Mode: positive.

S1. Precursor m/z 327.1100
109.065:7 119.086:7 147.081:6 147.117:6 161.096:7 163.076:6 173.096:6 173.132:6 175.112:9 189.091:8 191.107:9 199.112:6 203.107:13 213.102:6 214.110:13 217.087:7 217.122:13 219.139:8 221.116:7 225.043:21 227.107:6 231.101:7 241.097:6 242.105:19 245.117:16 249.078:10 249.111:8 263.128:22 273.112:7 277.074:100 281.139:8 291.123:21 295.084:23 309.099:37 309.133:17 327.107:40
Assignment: Likely formula C15H19ClN2O4 ([M+H]+, ion C15H20ClN2O4+). It comes off at 290 s.
Peak formulas, by exact mass: 109.065: C7H9O+ | 119.086: C9H11+ | 147.081: C10H11O+ | 147.117: C11H15+ | 161.096: C11H13O+ | 163.076: C10H11O2+ | 173.096: C12H13O+ | 173.132: C13H17+ | 175.112: C12H15O+ | 189.091: C12H13O2+ | 191.107: C12H15O2+ | 199.112: C14H15O+ | 203.107: C13H15O2+ | 213.102: C13H13N2O+ | 214.110: C13H14N2O+• | 217.087: C13H13O3+ | 217.122: C14H17O2+ | 225.043: C10H10ClN2O2+ | 227.107: C15H15O2+ | 231.101: C14H15O3+ | 241.097: C14H13N2O2+ | 242.105: C14H14N2O2+• | 245.117: C15H17O3+ | 263.128: C15H19O4+ | 277.074: C14H14ClN2O2+ | 295.084: C14H16ClN2O3+ | 327.107: C15H20ClN2O4+ (precursor)

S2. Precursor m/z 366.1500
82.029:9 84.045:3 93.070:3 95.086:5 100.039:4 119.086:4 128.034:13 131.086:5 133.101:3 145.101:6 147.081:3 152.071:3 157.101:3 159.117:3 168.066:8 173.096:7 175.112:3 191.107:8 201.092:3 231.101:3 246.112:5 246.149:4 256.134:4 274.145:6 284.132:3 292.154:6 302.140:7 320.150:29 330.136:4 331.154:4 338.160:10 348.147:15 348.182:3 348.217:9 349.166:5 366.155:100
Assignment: Reads as metal adduct ion. It comes off at 290 s.

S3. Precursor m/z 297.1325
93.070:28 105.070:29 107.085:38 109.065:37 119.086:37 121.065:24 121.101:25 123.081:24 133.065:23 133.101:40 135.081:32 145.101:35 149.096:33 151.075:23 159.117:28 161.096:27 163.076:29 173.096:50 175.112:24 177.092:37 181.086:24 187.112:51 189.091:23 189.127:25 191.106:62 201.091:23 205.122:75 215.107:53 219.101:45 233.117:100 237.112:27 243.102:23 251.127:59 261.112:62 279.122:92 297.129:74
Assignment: Precursor loses H2O to 279.122, 2 H2O to 261.112, CH2O2 to 251.127, CH2O2 + H2O to 233.117. Low-mass fragments fit 159.117 C12H15+, 151.075 C9H11O2+, 149.096 C10H13O+, 135.081 C9H11O+, 123.081 C8H11O+, 121.065 C8H9O+, 119.086 C9H11+, 109.065 C7H9O+, 107.085 C8H11+, 105.070 C8H9+, 93.070 C7H9+. No formula scored well. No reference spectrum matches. It comes off at 290 s.

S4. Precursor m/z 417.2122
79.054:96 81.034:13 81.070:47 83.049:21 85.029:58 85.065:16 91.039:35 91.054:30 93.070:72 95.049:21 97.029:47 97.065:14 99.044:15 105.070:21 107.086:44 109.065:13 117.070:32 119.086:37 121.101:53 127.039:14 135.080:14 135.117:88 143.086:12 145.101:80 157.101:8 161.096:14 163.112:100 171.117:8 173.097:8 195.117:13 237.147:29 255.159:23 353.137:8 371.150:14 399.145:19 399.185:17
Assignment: Tentative composition C20H33O9+. It comes off at 294 s.
Peak formulas, by exact mass: 79.054: C6H7+ | 81.034: C5H5O+ | 81.070: C6H9+ | 83.049: C5H7O+ | 85.029: C4H5O2+ | 85.065: C5H9O+ | 91.039: C3H7O3+ | 91.054: C7H7+ | 93.070: C7H9+ | 95.049: C6H7O+ | 97.029: C5H5O2+ | 97.065: C6H9O+ | 99.044: C5H7O2+ | 105.070: C8H9+ | 107.086: C8H11+ | 109.065: C7H9O+ | 117.070: C9H9+ | 119.086: C9H11+ | 127.039: C6H7O3+ | 135.080: C9H11O+ | 135.117: C10H15+ | 143.086: C11H11+ | 157.101: C12H13+ | 161.096: C11H13O+ | 163.112: C11H15O+ | 171.117: C13H15+ | 173.097: C12H13O+ | 195.117: C15H15+ | 255.159: C14H23O4+

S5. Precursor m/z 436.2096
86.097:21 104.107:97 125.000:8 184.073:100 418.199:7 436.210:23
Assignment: Tentative composition C19H35NO8P+. It comes off at 295 s.
Peak formulas, by exact mass: 86.097: C5H12N+ | 104.107: C5H14NO+ | 125.000: C2H6O4P+ | 184.073: C5H15NO4P+ | 418.199: C19H33NO7P+ | 436.210: C19H35NO8P+ (precursor)

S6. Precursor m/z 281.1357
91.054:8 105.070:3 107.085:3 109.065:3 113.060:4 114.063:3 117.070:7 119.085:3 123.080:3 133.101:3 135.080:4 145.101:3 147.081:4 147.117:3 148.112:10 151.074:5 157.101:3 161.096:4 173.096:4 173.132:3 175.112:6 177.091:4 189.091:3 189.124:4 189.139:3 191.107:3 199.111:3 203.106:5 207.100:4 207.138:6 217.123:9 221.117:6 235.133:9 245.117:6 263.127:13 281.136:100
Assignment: Tentative composition C13H22NaO5+. The call may need more than this one scan. It comes off at 299 s.
Peak formulas, by exact mass: 91.054: C7H7+ | 105.070: C8H9+ | 107.085: C8H11+ | 109.065: C7H9O+ | 113.060: C6H9O2+ | 117.070: C9H9+ | 119.085: C9H11+ | 123.080: C8H11O+ | 135.080: C9H11O+ | 147.081: C10H11O+ | 147.117: C11H15+ | 151.074: C7H12NaO2+ | 157.101: C12H13+ | 161.096: C11H13O+ | 173.096: C12H13O+ | 175.112: C12H15O+ | 177.091: C11H13O2+ | 189.091: C12H13O2+ | 189.124: C11H18NaO+ | 191.107: C12H15O2+ | 203.106: C13H15O2+ | 207.100: C10H16NaO3+ | 207.138: C13H19O2+ | 221.117: C13H17O3+ | 281.136: C13H22NaO5+ (precursor)

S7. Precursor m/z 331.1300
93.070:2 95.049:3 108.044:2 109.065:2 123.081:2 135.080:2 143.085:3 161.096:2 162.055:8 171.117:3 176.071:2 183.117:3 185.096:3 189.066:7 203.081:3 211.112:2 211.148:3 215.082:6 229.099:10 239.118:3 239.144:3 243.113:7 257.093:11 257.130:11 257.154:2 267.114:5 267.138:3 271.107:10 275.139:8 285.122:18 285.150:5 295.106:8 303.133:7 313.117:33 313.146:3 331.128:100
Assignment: Composition C17H19N2O5+; not identified further. It comes off at 300 s.

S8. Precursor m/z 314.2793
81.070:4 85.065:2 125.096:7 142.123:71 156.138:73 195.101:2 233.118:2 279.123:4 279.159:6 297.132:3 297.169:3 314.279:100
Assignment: Ranked ion formulas (unconfirmed): C17H36N3O2+ (64% of fragment height). Top candidate: [M+H]+ of C17H35N3O2. If C17H36N3O2+: peaks explained: 156.138 C9H18NO+, 142.123 C8H16NO+, 125.096 C8H13O+, 81.070 C6H9+. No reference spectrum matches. It comes off at 304 s.

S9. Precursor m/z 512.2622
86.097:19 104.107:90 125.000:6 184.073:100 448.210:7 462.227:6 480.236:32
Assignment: Tentative composition C22H43NO10P+. Class: Glycerophospholipids. It comes off at 305 s.
Peak formulas, by exact mass: 86.097: C5H12N+ | 104.107: C5H14NO+ | 125.000: C2H6O4P+ | 184.073: C5H15NO4P+ | 448.210: C20H35NO8P+ | 462.227: C21H37NO8P+ | 480.236: C21H39NO9P+

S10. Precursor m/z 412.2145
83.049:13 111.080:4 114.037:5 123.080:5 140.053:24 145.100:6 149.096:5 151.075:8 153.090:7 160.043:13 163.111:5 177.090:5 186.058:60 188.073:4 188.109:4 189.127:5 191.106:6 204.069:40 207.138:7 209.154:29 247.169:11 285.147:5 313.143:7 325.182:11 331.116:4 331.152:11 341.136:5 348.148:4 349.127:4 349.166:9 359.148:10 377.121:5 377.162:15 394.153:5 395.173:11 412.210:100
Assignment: Low-mass fragments fit 149.096 C10H13O+, 111.080 C7H11O+, 83.049 C5H7O+. Ranked ion formulas (unconfirmed): C21H34NO5S+ (56% of fragment height). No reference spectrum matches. It comes off at 309 s.

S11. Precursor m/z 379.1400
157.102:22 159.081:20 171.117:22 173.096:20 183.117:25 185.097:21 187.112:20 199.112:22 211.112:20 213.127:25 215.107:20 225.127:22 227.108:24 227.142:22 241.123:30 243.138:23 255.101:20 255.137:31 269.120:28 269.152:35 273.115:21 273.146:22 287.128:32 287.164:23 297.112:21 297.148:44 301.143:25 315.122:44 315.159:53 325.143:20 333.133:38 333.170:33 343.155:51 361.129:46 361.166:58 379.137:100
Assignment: Composition C19H23O8+; not identified further. It comes off at 309 s.
Peak formulas, by exact mass: 157.102: C12H13+ | 159.081: C11H11O+ | 171.117: C13H15+ | 173.096: C12H13O+ | 183.117: C14H15+ | 185.097: C13H13O+ | 187.112: C13H15O+ | 199.112: C14H15O+ | 211.112: C15H15O+ | 213.127: C15H17O+ | 215.107: C14H15O2+ | 225.127: C16H17O+ | 227.108: C15H15O2+ | 227.142: C16H19O+ | 241.123: C16H17O2+ | 243.138: C16H19O2+ | 255.101: C16H15O3+ | 287.128: C17H19O4+ | 297.112: C18H17O4+ | 301.143: C18H21O4+ | 315.122: C18H19O5+ | 333.133: C18H21O6+ | 361.129: C19H21O7+ | 379.137: C19H23O8+ (precursor)

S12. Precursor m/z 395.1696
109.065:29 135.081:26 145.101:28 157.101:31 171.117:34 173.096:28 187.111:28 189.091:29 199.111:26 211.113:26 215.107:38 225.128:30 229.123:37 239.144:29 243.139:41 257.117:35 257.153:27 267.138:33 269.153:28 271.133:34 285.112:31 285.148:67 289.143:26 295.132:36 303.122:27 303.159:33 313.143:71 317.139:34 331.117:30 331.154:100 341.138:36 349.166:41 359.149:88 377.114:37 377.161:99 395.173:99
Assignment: Precursor loses 2 H2O to 359.149, CH2O2 to 349.166, CH2O2 + H2O to 331.154, C6H12O6 to 215.107. Low-mass fragments fit 171.117 C13H15+, 157.101 C12H13+, 135.081 C9H11O+, 109.065 C7H9O+. No formula scored well. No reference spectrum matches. It comes off at 310 s.

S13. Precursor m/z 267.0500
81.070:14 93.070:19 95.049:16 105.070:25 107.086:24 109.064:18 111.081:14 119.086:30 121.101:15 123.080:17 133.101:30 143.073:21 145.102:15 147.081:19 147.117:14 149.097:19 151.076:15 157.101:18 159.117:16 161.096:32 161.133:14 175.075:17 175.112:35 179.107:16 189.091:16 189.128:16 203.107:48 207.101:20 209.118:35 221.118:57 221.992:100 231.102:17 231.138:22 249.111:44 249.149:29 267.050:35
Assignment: Likely formula C12H15BrN2 ([M+H]+, ion C12H16BrN2+). Some main peaks are unassigned, so the spectrum may be mixed. It comes off at 318 s.

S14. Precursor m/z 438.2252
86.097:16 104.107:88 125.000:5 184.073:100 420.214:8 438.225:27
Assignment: Likely formula C19H36NO8P ([M+H]+, ion C19H37NO8P+). Class: Glycerophospholipids. It comes off at 321 s.
Peak formulas, by exact mass: 86.097: C5H12N+ | 104.107: C5H14NO+ | 125.000: C2H6O4P+ | 184.073: C5H15NO4P+ | 420.214: C19H35NO7P+ | 438.225: C19H37NO8P+ (precursor)

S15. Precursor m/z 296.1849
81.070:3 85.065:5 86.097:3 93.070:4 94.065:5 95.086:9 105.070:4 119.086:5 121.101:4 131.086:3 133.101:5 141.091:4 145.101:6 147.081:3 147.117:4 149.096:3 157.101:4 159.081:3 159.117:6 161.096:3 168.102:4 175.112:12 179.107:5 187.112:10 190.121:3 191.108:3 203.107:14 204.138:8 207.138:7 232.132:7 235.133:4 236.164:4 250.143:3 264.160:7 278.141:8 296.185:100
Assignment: Tentative composition C16H26NO4+. The call may need more than this one scan. It comes off at 326 s.
Peak formulas, by exact mass: 81.070: C6H9+ | 85.065: C5H9O+ | 93.070: C7H9+ | 95.086: C7H11+ | 105.070: C8H9+ | 119.086: C9H11+ | 131.086: C10H11+ | 141.091: C8H13O2+ | 147.081: C10H11O+ | 147.117: C11H15+ | 149.096: C10H13O+ | 157.101: C12H13+ | 159.081: C11H11O+ | 159.117: C12H15+ | 161.096: C11H13O+ | 168.102: C9H14NO2+ | 175.112: C12H15O+ | 179.107: C11H15O2+ | 187.112: C13H15O+ | 191.108: C12H15O2+ | 203.107: C13H15O2+ | 204.138: C13H18NO+ | 207.138: C13H19O2+ | 235.133: C14H19O3+ | 236.164: C14H22NO2+ | 264.160: C15H22NO3+ | 296.185: C16H26NO4+ (precursor)

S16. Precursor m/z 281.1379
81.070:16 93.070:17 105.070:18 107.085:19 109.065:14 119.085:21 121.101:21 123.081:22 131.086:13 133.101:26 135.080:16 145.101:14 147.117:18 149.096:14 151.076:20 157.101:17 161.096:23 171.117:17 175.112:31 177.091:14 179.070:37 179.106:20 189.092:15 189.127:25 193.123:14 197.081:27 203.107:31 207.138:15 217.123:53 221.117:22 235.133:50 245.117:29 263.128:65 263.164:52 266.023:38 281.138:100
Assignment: Likely formula C15H20O5 ([M+H]+, ion C15H21O5+). It comes off at 333 s.
Peak formulas, by exact mass: 81.070: C6H9+ | 93.070: C7H9+ | 105.070: C8H9+ | 107.085: C8H11+ | 109.065: C7H9O+ | 119.085: C9H11+ | 123.081: C8H11O+ | 131.086: C10H11+ | 135.080: C9H11O+ | 147.117: C11H15+ | 149.096: C10H13O+ | 151.076: C9H11O2+ | 157.101: C12H13+ | 161.096: C11H13O+ | 171.117: C13H15+ | 175.112: C12H15O+ | 177.091: C11H13O2+ | 179.070: C10H11O3+ | 179.106: C11H15O2+ | 189.092: C12H13O2+ | 189.127: C13H17O+ | 193.123: C12H17O2+ | 197.081: C10H13O4+ | 203.107: C13H15O2+ | 207.138: C13H19O2+ | 217.123: C14H17O2+ | 221.117: C13H17O3+ | 235.133: C14H19O3+ | 245.117: C15H17O3+ | 263.128: C15H19O4+ | 281.138: C15H21O5+ (precursor)

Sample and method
Source given for the study: environmental samples
Instrument: Q Exactive
This injection: extract: PPL solid-phase extraction, methanol elution; method: C18 reverse phase, positive ESI, Q Exactive; material: seawater dissolved organic matter; latitude and longitude as deposited: 34.85 N, 121.58 W
Study: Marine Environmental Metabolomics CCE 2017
